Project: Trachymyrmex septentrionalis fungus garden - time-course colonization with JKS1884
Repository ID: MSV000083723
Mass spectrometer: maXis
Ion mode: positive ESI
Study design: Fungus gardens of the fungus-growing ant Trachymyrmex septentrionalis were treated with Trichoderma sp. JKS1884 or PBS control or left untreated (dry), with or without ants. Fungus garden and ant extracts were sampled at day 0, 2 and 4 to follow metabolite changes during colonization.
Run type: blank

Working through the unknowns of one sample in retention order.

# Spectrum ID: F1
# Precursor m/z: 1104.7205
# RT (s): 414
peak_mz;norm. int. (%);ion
183.073;5.3;
249.264;5.5;
264.264;7.2;
266.057;5.2;C12H13NO4P+
273.154;5.8;
282.277;5.6;
551.524;5.5;
646.613;6.6;C42H80NO3+
664.626;10.4;C42H82NO4+
680.651;5.2;
682.636;100.0;C42H84NO5+
683.633;62.7;
684.636;11.2;
841.521;6.0;
[M+H]+ of C54H106NO19P; a weak lead is MIPC-D (C24), CCCCCCCCCCCCCCCCCCCCCC(O)C(O)C(=O)NC(COP(=O)(O)OC1C(O)C(O)C(O)C(O)C1OC1OC(CO)C(O)C(O)C1O)C(O)C(O)CCCCCCCCCCCCCC or something close to it. A better scan would help confirm this. Estimated probability 0.51.
Candidates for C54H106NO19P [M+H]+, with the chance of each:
- MIPC-D (C24), CCCCCCCCCCCCCCCCCCCCCC(O)C(O)C(=O)NC(COP(=O)(O)OC1C(O)C(O)C(O)C(O)C1OC1OC(CO)C(O)C(O)C1O)C(O)C(O)CCCCCCCCCCCCCC: 17%
- other: 83%

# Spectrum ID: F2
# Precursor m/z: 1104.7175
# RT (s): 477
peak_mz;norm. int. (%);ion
282.282;6.5;C18H36NO+
300.293;3.6;
664.626;10.1;C42H82NO4+
665.622;4.0;
680.638;3.3;
682.634;100.0;
683.635;56.1;
684.631;13.2;
[M+H]+ of C54H106NO19P; a weak lead is MIPC-D (C24), CCCCCCCCCCCCCCCCCCCCCC(O)C(O)C(=O)NC(COP(=O)(O)OC1C(O)C(O)C(O)C(O)C1OC1OC(CO)C(O)C(O)C1O)C(O)C(O)CCCCCCCCCCCCCC or something close to it. Estimated probability 0.52.
Candidates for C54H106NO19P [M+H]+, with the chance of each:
- MIPC-D (C24), CCCCCCCCCCCCCCCCCCCCCC(O)C(O)C(=O)NC(COP(=O)(O)OC1C(O)C(O)C(O)C(O)C1OC1OC(CO)C(O)C(O)C1O)C(O)C(O)CCCCCCCCCCCCCC: 10%
- other: 90%

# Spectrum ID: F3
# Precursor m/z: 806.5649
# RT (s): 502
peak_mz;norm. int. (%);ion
146.983;87.0;
184.075;100.0;C5H15NO4P+
207.995;18.8;
301.139;11.3;
413.264;93.7;
414.271;47.0;
599.504;17.4;C39H67O4+
601.525;19.9;
621.484;26.9;
622.492;19.1;
623.498;23.4;
624.500;17.4;
747.504;20.2;C43H72O8P+
806.559;24.0;
Probably PC 38:6, C46H80NO8P, as [M+H]+. Estimated probability 0.75.

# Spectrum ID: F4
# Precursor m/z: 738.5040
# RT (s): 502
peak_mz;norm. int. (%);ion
95.092;7.8;
120.970;15.1;C2H2O4P+
151.155;6.1;
164.010;29.3;C2H8NNaO4P+
184.077;10.5;C12H10NO+
247.243;8.8;C18H31+
265.255;11.9;C18H33O+
306.278;7.4;C18H37NNaO+
575.504;14.7;
597.489;12.3;
598.483;7.2;
601.516;100.0;
695.445;6.8;
738.513;6.9;precursor
Tentative composition C39H74NNaO8P+. Likely class: Glycerophospholipids. Estimated probability 0.58.

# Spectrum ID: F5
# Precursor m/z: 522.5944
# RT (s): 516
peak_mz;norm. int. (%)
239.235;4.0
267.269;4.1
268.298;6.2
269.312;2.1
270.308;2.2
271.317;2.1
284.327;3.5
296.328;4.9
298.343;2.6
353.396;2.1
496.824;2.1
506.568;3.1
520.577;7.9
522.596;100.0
Tentative composition C36H76N+.

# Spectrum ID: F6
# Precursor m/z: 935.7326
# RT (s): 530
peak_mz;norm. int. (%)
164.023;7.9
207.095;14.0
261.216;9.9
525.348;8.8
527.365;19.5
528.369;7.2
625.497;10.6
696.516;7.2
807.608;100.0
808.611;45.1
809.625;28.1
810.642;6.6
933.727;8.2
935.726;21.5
Tentative composition C57H100NaO8+. The call may need more than this one scan.

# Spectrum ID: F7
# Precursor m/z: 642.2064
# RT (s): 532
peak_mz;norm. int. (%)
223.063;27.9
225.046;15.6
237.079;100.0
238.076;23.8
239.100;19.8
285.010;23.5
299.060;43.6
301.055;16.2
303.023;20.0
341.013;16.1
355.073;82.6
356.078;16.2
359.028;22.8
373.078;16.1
Likely siloxane background ion. Estimated probability 0.95.

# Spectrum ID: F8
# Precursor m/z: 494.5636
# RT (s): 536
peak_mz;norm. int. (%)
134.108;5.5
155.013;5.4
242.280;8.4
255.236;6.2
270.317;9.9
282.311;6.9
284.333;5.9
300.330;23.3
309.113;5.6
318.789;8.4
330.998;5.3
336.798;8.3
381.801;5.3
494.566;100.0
Tentative composition C34H72N+.

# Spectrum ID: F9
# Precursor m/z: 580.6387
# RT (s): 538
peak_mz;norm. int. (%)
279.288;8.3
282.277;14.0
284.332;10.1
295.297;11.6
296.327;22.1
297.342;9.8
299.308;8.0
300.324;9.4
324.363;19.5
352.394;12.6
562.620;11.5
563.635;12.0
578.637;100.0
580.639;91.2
Tentative composition C39H82NO+. A better scan would help confirm this.

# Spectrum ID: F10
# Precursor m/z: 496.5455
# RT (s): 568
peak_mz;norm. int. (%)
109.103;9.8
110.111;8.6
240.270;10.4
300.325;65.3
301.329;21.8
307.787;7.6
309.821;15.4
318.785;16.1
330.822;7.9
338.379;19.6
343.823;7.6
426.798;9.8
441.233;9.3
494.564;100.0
Tentative composition C33H70NO+. A better scan would help confirm this. Some main peaks are unassigned, so the spectrum may be mixed.

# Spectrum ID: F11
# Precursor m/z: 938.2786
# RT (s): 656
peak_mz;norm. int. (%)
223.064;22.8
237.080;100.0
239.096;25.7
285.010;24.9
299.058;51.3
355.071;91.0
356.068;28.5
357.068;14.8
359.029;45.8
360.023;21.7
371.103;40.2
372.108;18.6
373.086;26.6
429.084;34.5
Likely siloxane background ion. Estimated probability 0.95.
